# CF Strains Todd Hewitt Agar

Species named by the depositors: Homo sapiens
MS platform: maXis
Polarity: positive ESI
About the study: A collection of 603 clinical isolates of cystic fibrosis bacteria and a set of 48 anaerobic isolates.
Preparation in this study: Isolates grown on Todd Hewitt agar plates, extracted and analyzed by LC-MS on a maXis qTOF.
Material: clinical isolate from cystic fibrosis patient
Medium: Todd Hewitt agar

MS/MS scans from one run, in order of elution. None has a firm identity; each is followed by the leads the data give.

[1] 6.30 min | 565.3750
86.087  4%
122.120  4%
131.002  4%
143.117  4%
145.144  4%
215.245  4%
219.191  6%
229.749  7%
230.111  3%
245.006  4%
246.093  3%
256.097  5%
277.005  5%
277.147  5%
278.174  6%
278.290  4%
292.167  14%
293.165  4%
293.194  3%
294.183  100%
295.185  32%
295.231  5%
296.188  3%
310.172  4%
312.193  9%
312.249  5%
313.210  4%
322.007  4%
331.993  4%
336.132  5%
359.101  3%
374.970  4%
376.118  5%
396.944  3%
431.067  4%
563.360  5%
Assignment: Tentative composition C36H50N2NaO2+. This ion alone may not settle the call.
Peak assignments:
- m/z 293.165 C19H21N2O+

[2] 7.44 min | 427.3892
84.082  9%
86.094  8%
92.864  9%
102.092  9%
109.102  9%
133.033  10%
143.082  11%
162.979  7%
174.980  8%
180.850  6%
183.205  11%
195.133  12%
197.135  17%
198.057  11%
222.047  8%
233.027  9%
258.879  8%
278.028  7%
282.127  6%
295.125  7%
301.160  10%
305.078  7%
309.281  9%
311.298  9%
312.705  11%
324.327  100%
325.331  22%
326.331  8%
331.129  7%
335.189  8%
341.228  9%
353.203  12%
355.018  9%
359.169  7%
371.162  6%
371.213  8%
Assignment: Tentative composition C25H51N2O3+.
Possible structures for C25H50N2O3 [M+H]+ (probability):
- carboxymethyl-dimethyl-[3-(octadecanoylamino)propyl]azanium, CCCCCCCCCCCCCCCCCC(=O)NCCC[N+](C)(C)CC(=O)[O-] (0.38)
- CC(C)CCCCCCCCCCCCCCC(=O)NCCC[N+](C)(C)CC(=O)[O-] (0.04)
- not listed (0.58)
Peak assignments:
- m/z 324.327 C21H42NO+ (C4H9NO2 lost)
- m/z 143.082 C6H11N2O2+
- m/z 102.092 C5H12NO+

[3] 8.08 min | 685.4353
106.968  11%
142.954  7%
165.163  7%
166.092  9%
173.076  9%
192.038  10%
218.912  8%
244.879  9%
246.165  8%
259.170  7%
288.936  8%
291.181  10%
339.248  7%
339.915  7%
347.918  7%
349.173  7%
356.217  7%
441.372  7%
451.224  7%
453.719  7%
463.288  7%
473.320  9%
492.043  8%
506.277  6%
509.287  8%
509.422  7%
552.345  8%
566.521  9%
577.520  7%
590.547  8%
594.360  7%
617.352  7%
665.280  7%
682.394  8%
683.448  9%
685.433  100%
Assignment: Ion formula C42H63NaO4P+; adduct and structure open. This ion alone may not settle the call.

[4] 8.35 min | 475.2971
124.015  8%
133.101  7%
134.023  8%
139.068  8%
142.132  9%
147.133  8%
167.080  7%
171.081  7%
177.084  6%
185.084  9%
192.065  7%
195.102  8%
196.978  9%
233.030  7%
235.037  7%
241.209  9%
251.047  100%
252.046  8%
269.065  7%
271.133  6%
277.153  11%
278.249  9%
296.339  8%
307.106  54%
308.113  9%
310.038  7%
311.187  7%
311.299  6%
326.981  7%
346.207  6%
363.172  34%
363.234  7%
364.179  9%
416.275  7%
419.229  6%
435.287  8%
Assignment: Tentative composition C28H44O4P+. Likely class: Organic phosphoric acids and derivatives.
Possible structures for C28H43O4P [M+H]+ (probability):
- CC(C)(C)CC(C)(C)c1ccc(OP(=O)(O)Oc2ccc(C(C)(C)CC(C)(C)C)cc2)cc1 (0.19)
- bis(4-tert-butylphenyl) 2-ethylhexyl phosphate, CCCCC(CC)COP(=O)(Oc1ccc(C(C)(C)C)cc1)Oc1ccc(C(C)(C)C)cc1 (0.06)
- bis(2,4-ditert-butylphenyl) hydrogen phosphate, CC(C)(C)c1ccc(OP(=O)(O)Oc2ccc(C(C)(C)C)cc2C(C)(C)C)c(C(C)(C)C)c1 (0.06)
- bis(4-octylphenyl) hydrogen phosphate, CCCCCCCCc1ccc(OP(=O)(O)Oc2ccc(CCCCCCCC)cc2)cc1 (0.04)
- not listed (0.65)
Peak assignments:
- m/z 363.172 C20H28O4P+ (C8H16 lost)
- m/z 307.106 C16H20O4P+ (C12H24 lost)
- m/z 277.153 C13H26O4P+ (C15H18 lost)
- m/z 171.081 C12H11O+
- m/z 133.101 C10H13+

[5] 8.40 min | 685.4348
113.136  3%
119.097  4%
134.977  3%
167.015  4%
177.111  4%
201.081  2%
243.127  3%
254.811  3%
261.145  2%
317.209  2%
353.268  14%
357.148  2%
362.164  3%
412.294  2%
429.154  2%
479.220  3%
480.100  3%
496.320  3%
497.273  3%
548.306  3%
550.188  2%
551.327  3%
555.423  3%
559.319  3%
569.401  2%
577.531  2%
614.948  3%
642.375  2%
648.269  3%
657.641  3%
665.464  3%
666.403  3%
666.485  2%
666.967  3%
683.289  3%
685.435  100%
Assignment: Ion formula C42H63NaO4P+; adduct and structure open. This ion alone may not settle the call.

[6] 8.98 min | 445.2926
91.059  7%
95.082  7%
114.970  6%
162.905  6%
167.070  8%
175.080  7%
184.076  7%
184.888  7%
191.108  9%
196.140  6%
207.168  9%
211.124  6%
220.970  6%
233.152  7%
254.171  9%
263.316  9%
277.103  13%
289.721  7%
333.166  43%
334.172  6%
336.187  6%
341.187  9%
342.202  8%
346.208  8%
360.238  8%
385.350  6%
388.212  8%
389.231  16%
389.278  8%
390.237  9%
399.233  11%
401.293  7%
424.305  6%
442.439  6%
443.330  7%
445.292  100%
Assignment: Tentative composition C25H42NaO5+. This ion alone may not settle the call.

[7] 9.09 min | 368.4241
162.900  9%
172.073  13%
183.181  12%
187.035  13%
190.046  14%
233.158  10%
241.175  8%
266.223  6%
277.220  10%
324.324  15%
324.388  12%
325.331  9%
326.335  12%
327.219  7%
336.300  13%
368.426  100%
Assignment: Tentative composition C25H54N+. This scan alone may not settle the call. Some main peaks are unassigned, so the spectrum may be mixed.

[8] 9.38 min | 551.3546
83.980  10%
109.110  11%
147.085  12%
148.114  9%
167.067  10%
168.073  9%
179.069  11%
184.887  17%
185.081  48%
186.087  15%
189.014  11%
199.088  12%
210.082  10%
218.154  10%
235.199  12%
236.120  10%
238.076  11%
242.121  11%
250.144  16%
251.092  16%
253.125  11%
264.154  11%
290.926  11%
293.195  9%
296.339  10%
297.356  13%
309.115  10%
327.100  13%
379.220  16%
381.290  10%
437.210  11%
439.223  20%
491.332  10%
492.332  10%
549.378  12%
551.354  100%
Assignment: Tentative composition C29H52NaO8+. This scan alone may not settle the call.

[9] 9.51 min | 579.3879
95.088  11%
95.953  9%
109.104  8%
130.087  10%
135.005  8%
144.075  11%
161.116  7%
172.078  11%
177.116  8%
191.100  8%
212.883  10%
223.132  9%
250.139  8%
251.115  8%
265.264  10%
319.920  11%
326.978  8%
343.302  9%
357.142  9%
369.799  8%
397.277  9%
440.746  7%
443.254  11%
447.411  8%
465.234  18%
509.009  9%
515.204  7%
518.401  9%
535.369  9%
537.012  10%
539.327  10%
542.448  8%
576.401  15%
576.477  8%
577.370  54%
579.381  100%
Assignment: Fragments with one fitting formula: 144.075 C5H10N3O2+, 130.087 C6H12NO2+. Formula: undetermined. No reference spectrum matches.

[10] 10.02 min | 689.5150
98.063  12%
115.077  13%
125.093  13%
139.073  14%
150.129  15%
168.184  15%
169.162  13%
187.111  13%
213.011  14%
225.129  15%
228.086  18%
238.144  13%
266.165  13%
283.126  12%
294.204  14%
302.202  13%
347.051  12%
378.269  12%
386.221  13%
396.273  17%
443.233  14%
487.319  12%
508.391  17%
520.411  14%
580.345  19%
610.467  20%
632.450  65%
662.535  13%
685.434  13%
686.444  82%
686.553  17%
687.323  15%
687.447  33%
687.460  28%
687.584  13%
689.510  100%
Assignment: Tentative composition C38H74O8P+. This scan alone may not settle the call.

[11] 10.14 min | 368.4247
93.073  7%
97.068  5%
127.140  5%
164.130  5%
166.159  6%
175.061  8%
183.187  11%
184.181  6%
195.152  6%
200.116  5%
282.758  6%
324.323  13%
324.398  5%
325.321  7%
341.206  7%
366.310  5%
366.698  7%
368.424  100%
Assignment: Tentative composition C25H54N+. This scan alone may not settle the call.

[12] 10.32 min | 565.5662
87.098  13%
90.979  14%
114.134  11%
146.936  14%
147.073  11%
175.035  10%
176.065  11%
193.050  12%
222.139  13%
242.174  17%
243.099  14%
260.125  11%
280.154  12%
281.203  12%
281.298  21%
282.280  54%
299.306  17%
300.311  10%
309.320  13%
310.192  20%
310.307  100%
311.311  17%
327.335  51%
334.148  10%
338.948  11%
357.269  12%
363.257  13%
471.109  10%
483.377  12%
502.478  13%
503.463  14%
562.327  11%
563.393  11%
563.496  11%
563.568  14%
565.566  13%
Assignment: Tentative composition C36H73N2O2+.

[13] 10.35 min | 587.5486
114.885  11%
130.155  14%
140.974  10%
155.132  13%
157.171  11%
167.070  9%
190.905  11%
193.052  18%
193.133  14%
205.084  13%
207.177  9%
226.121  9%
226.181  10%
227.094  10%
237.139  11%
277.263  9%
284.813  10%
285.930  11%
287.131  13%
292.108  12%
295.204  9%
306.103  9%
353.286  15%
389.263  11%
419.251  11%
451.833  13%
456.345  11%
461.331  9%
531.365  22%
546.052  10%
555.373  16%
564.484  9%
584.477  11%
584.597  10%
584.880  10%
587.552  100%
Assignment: Tentative composition C36H72N2NaO2+. This ion alone may not settle the call.

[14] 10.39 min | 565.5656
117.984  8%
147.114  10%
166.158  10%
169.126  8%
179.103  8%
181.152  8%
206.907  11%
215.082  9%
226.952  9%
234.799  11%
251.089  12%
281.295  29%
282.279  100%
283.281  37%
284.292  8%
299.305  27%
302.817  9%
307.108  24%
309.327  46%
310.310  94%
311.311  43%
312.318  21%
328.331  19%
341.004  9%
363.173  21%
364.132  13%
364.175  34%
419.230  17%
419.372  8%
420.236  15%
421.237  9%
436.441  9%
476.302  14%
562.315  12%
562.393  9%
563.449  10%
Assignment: Tentative composition C36H73N2O2+.
Possible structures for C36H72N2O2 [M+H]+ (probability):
- N-[2-(hexadecanoylamino)ethyl]octadecanamide, CCCCCCCCCCCCCCCCCC(=O)NCCNC(=O)CCCCCCCCCCCCCCC (0.29)
- N-[4-(hexadecanoylamino)butyl]hexadecanamide, CCCCCCCCCCCCCCCC(=O)NCCCCNC(=O)CCCCCCCCCCCCCCC (0.03)
- not listed (0.68)
Peak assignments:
- m/z 310.310 C20H40NO+
- m/z 309.327 C20H41N2+
- m/z 299.305 C18H39N2O+
- m/z 284.292 C18H38NO+
- m/z 282.279 C18H36NO+
- m/z 281.295 C18H37N2+
- m/z 166.158 C11H20N+

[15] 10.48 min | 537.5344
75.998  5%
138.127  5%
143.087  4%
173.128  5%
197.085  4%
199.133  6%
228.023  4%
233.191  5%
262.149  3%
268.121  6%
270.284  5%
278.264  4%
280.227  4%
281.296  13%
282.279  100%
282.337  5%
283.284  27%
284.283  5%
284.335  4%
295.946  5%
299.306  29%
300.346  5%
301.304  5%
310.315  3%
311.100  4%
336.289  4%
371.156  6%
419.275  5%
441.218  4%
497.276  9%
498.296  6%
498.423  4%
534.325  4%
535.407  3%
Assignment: Tentatively N-[2-(hexadecanoylamino)ethyl]hexadecanamide, CCCCCCCCCCCCCCCC(=O)NCCNC(=O)CCCCCCCCCCCCCCC or a related isomer (C34H68N2O2, [M+H]+).
Possible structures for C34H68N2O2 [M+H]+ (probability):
- N-[2-(hexadecanoylamino)ethyl]hexadecanamide, CCCCCCCCCCCCCCCC(=O)NCCNC(=O)CCCCCCCCCCCCCCC (0.66)
- not listed (0.34)
Peak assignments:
- m/z 299.306 C18H39N2O+
- m/z 282.279 C18H36NO+
- m/z 281.296 C18H37N2+
- m/z 173.128 C8H17N2O2+
- m/z 138.127 C9H16N+

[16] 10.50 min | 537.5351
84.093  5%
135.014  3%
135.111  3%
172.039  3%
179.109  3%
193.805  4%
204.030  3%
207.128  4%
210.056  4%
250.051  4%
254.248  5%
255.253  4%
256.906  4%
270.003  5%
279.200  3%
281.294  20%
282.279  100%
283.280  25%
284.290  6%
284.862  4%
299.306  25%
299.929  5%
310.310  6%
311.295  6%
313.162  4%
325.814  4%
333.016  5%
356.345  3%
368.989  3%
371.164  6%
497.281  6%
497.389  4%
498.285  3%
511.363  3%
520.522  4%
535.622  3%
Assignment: C34H69N2O2+; most likely C34H68N2O2 as [M+H]+. No structure assigned.
Possible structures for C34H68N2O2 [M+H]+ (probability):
- N-[2-(hexadecanoylamino)ethyl]hexadecanamide, CCCCCCCCCCCCCCCC(=O)NCCNC(=O)CCCCCCCCCCCCCCC (0.38)
- 2-hexyl-N-[2-(2-hexyldecanoylamino)ethyl]decanamide, CCCCCCCCC(CCCCCC)C(=O)NCCNC(=O)C(CCCCCC)CCCCCCCC (0.04)
- not listed (0.58)
Peak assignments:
- m/z 311.295 C20H39O2+
- m/z 310.310 C20H40NO+
- m/z 299.306 C18H39N2O+
- m/z 282.279 C18H36NO+
- m/z 281.294 C18H37N2+
- m/z 254.248 C16H32NO+
